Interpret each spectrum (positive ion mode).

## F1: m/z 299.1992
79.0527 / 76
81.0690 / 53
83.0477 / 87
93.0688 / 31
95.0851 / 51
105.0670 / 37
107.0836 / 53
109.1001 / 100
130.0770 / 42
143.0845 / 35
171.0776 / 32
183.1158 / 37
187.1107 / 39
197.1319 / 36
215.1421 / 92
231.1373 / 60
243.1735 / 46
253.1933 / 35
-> Best ion formula, uncertain: C20H27O2+. Eluted at 5.9 min.

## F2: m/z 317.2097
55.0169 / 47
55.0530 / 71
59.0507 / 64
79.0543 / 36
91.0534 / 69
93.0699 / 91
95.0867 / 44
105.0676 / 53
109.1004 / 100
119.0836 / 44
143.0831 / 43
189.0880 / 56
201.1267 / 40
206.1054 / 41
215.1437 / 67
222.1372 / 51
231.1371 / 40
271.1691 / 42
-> Composition C20H29O3+; not identified further. Eluted at 5.9 min.

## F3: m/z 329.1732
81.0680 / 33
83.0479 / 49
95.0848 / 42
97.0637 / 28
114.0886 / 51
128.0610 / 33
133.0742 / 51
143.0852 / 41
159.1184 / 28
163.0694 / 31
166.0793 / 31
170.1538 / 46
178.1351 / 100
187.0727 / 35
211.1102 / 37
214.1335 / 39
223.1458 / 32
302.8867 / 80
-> Best ion formula, uncertain: C20H25O4+. Eluted at 5.9 min.

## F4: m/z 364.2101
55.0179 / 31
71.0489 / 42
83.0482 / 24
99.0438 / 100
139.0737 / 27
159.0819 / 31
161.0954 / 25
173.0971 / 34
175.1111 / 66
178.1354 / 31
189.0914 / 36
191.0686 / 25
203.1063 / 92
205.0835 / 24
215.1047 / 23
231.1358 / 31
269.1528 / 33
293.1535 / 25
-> Ion C20H30NO5+, likely [M+NH4]+ of C20H26O5; structure open. Estimated probability 0.77. Eluted at 5.9 min.
Peaks: 55.0179: C3H3O+ | 71.0489: C4H7O+ | 83.0482: C5H7O+ | 99.0438: C5H7O2+ | 161.0954: C11H13O+ | 173.0971: C12H13O+ | 175.1111: C12H15O+ | 178.1354: C12H18O+• | 189.0914: C12H13O2+ | 203.1063: C13H15O2+ | 269.1528: C18H21O2+ loss of C2H9NO3 | 293.1535: C20H21O2+ loss of H9NO3
Ranked candidates for C20H26O5 [M+NH4]+: Brevilin a, CC=C(C)C(=O)OC1C2C(CC(C)C3C=CC(=O)C31C)OC(=O)C2C (32%) | CC=C(C)C(=O)OC1CC=C2Cc3occ(C)c3C(O)C2(C)C1(C)O (5%) | something else (63%)

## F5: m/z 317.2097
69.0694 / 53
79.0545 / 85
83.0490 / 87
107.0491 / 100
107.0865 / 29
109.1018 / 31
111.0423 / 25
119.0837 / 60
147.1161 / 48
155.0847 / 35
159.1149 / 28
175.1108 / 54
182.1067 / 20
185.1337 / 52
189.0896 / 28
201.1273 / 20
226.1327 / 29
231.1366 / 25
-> Ion C20H29O3+, likely [M+H]+ of C20H28O3; structure open. Eluted at 5.9 min.

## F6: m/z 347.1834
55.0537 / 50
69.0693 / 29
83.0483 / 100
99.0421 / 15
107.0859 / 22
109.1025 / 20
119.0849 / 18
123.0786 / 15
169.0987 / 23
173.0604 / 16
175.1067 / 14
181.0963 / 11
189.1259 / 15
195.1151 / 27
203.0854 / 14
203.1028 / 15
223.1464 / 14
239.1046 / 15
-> Ion C20H27O5+, likely [M+H]+ of C20H26O5; structure open. Estimated probability 0.77. Eluted at 5.9 min.
Peaks: 55.0537: C4H7+ | 69.0693: C5H9+ | 83.0483: C5H7O+ | 107.0859: C8H11+ | 119.0849: C9H11+ | 173.0604: C11H9O2+
Ranked candidates for C20H26O5 [M+H]+: Brevilin a, CC=C(C)C(=O)OC1C2C(CC(C)C3C=CC(=O)C31C)OC(=O)C2C (10%) | something else (90%)

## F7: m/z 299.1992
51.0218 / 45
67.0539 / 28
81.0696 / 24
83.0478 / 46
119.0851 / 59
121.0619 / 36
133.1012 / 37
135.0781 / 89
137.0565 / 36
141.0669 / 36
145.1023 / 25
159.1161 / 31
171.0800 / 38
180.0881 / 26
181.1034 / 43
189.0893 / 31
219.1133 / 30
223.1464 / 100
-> Best ion formula, uncertain: C20H27O2+. Eluted at 5.9 min.

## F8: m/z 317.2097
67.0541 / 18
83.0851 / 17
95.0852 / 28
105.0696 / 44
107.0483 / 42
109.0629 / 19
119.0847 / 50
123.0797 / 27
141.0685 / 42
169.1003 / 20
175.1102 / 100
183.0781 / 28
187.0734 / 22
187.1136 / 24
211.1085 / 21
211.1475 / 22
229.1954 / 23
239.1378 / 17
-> Composition C20H29O3+; not identified further. Eluted at 6.0 min.

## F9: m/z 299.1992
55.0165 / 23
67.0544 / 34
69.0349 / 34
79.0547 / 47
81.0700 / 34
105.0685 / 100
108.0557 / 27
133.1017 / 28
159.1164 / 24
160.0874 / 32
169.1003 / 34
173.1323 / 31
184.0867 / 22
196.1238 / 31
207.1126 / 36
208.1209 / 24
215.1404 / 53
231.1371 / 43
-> Best ion formula, uncertain: C20H27O2+. Eluted at 6.0 min.

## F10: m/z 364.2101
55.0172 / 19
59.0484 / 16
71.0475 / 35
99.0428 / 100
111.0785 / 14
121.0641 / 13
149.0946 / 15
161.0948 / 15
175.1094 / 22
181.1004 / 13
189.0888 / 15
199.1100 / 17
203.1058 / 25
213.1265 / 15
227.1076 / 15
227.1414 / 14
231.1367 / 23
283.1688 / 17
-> Composition C20H30NO5+; not identified further. This scan alone may not settle the call. Eluted at 6.0 min.

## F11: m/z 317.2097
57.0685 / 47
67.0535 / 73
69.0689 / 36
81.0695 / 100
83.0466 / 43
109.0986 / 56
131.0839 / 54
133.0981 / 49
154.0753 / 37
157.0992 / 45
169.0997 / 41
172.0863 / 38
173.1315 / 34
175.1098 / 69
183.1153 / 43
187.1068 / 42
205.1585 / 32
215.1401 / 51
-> Composition C20H29O3+; not identified further. Some main peaks are unassigned, so the spectrum may be mixed. Eluted at 6.0 min.

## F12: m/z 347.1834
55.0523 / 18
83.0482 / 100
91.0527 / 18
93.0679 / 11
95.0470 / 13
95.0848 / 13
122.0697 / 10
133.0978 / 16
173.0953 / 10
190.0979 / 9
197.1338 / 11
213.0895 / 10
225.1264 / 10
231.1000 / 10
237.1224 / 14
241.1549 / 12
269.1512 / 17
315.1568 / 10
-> Best ion formula, uncertain: C20H27O5+. Eluted at 6.0 min.

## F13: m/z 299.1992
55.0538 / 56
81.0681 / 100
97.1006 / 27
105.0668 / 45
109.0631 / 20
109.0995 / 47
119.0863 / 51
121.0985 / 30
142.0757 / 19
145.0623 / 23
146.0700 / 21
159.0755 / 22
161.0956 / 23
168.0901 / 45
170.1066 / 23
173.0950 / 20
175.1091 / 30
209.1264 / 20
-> Composition C20H27O2+; not identified further. Some main peaks are unassigned, so the spectrum may be mixed. Eluted at 6.0 min.

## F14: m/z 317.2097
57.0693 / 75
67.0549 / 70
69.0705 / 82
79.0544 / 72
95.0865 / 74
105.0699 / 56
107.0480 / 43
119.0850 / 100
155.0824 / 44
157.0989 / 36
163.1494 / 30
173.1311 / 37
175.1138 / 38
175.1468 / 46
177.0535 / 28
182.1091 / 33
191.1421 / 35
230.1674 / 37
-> Ion C20H29O3+, likely [M+H]+ of C20H28O3; structure open. Estimated probability 0.77. Eluted at 6.0 min.
Peaks: 57.0693: C4H9+ | 67.0549: C5H7+ | 69.0705: C5H9+ | 79.0544: C6H7+ | 95.0865: C7H11+ | 105.0699: C8H9+ | 119.0850: C9H11+ | 182.1091: C14H14+• | 230.1674: C16H22O+•
Ranked candidates for C20H28O3 [M+H]+: hydroxyretinoate, CC(C=CC1=C(C)C(O)CCC1(C)C)=CC=CC(C)=CC(=O)O (7%) | 5,6-epoxyretinoate, CC(C=CC12OC1(C)CCCC2(C)C)=CC=CC(C)=CC(=O)O (5%) | something else (88%)

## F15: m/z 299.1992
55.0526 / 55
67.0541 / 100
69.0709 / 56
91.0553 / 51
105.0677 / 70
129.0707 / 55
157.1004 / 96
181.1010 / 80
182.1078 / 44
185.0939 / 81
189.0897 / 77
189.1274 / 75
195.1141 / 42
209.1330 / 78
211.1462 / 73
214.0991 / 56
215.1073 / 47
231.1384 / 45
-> Composition C20H27O2+; not identified further. Eluted at 6.0 min.

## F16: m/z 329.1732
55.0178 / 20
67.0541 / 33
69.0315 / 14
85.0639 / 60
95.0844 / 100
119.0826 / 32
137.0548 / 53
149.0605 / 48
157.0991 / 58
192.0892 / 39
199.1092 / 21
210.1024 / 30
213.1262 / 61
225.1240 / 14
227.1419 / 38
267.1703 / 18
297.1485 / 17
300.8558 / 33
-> Best ion formula, uncertain: C20H25O4+. Eluted at 6.0 min.

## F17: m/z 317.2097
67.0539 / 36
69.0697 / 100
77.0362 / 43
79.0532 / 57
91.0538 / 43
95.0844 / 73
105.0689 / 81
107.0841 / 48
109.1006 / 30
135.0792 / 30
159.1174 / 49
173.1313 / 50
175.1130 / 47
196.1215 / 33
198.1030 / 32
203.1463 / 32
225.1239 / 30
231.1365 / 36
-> Composition C20H29O3+; not identified further. Eluted at 6.0 min.

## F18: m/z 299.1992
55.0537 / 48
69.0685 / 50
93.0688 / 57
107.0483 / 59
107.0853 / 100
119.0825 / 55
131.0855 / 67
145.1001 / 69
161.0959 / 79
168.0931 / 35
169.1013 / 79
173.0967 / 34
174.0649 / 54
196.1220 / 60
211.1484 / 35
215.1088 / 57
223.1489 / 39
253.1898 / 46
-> Composition C20H27O2+; not identified further. Eluted at 6.0 min.

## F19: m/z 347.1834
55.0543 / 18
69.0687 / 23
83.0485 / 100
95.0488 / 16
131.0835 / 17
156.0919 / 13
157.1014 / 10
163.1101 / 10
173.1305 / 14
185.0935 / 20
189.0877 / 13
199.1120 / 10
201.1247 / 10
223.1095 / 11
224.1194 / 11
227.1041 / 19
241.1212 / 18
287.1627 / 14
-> Ion C20H27O5+, likely [M+H]+ of C20H26O5; structure open. Eluted at 6.0 min.

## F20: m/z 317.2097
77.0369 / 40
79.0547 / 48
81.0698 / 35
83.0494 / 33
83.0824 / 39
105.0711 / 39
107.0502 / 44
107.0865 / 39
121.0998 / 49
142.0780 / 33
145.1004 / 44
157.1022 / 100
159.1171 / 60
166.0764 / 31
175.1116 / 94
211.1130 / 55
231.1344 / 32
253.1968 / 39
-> Ion C20H29O3+, likely [M+H]+ of C20H28O3; structure open. Eluted at 6.0 min.

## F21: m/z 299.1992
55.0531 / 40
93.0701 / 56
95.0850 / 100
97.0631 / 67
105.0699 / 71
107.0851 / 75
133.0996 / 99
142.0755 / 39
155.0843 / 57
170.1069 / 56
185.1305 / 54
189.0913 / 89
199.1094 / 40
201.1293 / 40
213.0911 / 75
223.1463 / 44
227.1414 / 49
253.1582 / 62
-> Composition C20H27O2+; not identified further. Eluted at 6.0 min.

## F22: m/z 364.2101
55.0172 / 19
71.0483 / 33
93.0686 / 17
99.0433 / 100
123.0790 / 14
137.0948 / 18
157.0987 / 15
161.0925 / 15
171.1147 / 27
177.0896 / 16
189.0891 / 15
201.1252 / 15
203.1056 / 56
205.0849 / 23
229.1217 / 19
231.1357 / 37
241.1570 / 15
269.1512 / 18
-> Composition C20H30NO5+; not identified further. This scan alone may not settle the call. Eluted at 6.0 min.

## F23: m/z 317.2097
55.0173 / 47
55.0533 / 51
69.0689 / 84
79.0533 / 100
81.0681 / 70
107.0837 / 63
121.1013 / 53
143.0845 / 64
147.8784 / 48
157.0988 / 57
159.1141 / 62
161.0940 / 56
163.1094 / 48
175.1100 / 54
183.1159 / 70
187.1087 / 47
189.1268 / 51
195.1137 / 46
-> Composition C20H29O3+; not identified further. Some main peaks are unassigned, so the spectrum may be mixed. Eluted at 6.0 min.

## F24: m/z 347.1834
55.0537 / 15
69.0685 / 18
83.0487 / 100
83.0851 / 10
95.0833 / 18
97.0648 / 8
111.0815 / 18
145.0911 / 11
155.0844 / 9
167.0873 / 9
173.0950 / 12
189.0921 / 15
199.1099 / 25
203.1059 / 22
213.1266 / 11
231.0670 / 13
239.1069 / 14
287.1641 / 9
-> Ion C20H27O5+, likely [M+H]+ of C20H26O5; structure open. Estimated probability 0.79. Eluted at 6.0 min.
Peaks: 55.0537: C4H7+ | 83.0487: C5H7O+ | 83.0851: C6H11+ | 97.0648: C6H9O+ | 203.1059: C13H15O2+ | 213.1266: C15H17O+ | 287.1641: C18H23O3+ loss of C2H4O2

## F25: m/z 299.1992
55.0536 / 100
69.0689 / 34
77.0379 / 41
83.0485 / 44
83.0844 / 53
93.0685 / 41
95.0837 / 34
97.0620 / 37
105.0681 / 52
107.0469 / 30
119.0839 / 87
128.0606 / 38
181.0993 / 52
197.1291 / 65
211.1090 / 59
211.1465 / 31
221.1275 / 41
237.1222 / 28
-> Composition C20H27O2+; not identified further. Some main peaks are unassigned, so the spectrum may be mixed. Eluted at 6.0 min.

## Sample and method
Organism: Sandwithia guyanensis
Mass spectrometer: 6520 Quadrupole Time-of-Flight LC/MS
Preparation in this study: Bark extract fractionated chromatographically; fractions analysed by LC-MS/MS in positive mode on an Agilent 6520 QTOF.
Fraction: F5
Material: bark
Study: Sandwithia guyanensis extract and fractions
